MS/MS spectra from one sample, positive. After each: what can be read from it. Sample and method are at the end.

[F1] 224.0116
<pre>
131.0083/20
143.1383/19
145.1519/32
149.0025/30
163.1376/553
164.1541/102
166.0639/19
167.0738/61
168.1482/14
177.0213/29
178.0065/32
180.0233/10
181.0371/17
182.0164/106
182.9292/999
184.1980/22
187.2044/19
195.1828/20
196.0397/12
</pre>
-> Reads as inorganic or metal-containing ion. A better scan would help confirm this. Retention time: 10.8 min.

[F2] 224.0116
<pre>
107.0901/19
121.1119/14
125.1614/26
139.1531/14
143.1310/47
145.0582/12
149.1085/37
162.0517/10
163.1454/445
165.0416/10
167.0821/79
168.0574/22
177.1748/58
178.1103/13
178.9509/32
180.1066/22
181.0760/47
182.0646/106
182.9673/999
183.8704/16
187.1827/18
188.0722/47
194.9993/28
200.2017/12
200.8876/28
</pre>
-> Reads as inorganic or metal-containing ion. A better scan would help confirm this. Retention time: 11.2 min.

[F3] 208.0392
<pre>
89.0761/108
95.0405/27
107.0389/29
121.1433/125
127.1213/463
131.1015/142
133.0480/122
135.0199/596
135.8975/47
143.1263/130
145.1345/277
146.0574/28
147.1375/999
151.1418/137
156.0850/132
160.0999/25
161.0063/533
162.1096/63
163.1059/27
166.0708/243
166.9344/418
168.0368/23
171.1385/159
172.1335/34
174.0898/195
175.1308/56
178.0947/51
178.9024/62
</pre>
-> Reads as inorganic or metal-containing ion. A better scan would help confirm this. Retention time: 11.8 min.

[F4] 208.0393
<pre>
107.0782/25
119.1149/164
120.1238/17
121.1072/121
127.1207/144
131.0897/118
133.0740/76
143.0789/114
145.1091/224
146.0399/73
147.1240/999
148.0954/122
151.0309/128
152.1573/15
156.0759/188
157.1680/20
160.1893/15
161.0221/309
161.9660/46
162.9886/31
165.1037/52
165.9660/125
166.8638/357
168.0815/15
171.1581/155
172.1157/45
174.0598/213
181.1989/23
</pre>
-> Reads as inorganic or metal-containing ion. A better scan would help confirm this. Retention time: 12.9 min.

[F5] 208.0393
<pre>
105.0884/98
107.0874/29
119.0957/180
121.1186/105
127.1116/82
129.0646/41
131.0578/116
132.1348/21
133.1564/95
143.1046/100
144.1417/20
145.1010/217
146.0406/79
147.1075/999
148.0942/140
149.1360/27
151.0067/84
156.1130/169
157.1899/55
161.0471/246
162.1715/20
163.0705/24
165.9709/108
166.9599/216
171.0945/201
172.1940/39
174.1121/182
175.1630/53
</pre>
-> Reads as inorganic or metal-containing ion. A better scan would help confirm this. Retention time: 13.9 min.

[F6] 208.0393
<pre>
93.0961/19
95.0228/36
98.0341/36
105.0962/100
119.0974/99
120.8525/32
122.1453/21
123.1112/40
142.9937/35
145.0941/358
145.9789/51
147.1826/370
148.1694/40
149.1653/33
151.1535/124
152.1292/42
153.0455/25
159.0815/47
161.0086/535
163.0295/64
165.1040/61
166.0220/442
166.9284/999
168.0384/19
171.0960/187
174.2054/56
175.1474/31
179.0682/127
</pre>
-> Reads as inorganic or metal-containing ion. A better scan would help confirm this. Retention time: 15.5 min.

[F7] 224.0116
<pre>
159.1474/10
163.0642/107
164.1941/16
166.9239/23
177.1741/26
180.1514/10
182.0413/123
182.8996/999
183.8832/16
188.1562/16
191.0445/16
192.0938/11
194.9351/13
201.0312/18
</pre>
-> Reads as inorganic or metal-containing ion. A better scan would help confirm this. Retention time: 16.1 min.

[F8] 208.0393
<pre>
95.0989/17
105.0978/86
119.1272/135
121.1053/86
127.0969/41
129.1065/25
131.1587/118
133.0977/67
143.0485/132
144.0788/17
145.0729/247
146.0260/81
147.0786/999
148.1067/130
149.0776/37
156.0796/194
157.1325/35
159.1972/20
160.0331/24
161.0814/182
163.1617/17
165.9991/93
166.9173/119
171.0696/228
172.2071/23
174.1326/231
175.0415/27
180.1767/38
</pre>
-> Reads as inorganic or metal-containing ion. A better scan would help confirm this. Retention time: 16.3 min.

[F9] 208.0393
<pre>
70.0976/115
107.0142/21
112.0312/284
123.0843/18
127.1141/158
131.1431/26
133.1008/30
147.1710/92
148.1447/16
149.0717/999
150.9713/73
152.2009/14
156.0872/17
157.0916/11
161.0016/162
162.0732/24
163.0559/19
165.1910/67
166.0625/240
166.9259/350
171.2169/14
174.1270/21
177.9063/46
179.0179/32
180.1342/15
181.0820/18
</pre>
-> Reads as inorganic or metal-containing ion. A better scan would help confirm this. Retention time: 16.7 min.

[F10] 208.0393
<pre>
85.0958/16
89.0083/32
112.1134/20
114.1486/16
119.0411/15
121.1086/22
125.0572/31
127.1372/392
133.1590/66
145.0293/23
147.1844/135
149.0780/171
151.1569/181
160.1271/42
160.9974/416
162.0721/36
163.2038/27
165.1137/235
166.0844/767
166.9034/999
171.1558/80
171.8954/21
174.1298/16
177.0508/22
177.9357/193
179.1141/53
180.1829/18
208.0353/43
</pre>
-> Reads as inorganic or metal-containing ion. A better scan would help confirm this. Retention time: 17.6 min.

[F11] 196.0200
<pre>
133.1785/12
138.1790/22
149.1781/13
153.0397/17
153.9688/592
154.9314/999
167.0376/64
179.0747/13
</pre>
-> Reads as inorganic or metal-containing ion. A better scan would help confirm this. Retention time: 17.7 min.

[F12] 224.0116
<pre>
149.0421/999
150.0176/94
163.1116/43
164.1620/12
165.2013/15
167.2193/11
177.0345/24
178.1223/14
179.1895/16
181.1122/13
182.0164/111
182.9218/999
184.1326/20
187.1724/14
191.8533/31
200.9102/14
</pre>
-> Reads as inorganic or metal-containing ion. A better scan would help confirm this. Retention time: 17.9 min.

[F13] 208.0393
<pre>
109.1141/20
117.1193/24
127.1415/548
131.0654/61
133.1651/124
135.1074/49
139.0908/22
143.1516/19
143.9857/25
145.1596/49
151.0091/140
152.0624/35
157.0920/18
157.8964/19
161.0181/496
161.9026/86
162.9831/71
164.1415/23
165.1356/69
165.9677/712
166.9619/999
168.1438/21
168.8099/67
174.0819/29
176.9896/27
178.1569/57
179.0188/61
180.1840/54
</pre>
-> Reads as inorganic or metal-containing ion. A better scan would help confirm this. Retention time: 18.1 min.

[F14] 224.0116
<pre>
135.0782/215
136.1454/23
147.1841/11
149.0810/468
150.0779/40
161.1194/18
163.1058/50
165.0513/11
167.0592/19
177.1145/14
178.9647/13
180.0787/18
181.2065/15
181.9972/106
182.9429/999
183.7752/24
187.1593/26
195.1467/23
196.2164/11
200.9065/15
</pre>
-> Reads as inorganic or metal-containing ion. A better scan would help confirm this. Retention time: 18.5 min.

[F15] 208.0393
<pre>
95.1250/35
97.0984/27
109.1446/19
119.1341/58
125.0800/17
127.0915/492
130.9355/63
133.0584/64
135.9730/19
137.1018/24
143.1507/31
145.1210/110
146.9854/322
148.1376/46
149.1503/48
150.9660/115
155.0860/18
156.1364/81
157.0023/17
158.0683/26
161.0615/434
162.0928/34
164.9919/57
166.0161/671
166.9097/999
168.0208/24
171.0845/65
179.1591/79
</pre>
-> Reads as inorganic or metal-containing ion. A better scan would help confirm this. Retention time: 18.9 min.

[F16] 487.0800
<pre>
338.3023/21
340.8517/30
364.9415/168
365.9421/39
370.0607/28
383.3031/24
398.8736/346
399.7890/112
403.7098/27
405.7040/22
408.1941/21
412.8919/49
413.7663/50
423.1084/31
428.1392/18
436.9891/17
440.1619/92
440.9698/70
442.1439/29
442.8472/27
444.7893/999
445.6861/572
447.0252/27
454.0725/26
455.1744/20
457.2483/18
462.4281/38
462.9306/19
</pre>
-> Reads as inorganic or metal-containing ion. Retention time: 19.3 min.

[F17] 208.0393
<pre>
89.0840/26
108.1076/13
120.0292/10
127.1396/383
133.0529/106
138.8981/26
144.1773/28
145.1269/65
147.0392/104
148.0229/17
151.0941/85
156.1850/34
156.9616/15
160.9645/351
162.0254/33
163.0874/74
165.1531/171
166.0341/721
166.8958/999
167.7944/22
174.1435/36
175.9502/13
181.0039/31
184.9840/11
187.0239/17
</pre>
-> Reads as inorganic or metal-containing ion. A better scan would help confirm this. Retention time: 19.6 min.

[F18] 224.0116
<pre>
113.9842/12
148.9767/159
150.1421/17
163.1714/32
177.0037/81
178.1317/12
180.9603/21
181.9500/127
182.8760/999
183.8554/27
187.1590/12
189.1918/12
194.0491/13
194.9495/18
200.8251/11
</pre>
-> Reads as inorganic or metal-containing ion. Retention time: 19.9 min.

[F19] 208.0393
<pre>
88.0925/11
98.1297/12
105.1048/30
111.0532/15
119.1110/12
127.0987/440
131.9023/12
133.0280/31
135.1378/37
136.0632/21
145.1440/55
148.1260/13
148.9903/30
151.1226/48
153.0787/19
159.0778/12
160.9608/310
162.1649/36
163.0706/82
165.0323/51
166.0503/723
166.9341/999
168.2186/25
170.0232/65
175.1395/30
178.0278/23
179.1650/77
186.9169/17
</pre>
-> Reads as inorganic or metal-containing ion. A better scan would help confirm this. Retention time: 20.4 min.

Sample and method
Species: Thalassiosira pseudonana
Mass spectrometer: Thermo Scientific LTQ FT Ultra
Study design: The study characterizes dissolved organic matter produced by the diatom Thalassiosira pseudonana using untargeted metabolomics. It profiles both intracellular (endo) and extracellular (exo) metabolites.
Method: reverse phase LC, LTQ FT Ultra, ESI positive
Extract: 90:10 water:acetonitrile
Data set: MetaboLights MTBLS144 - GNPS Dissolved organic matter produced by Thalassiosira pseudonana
Keywords: Thalassiosira pseudonana
Accession: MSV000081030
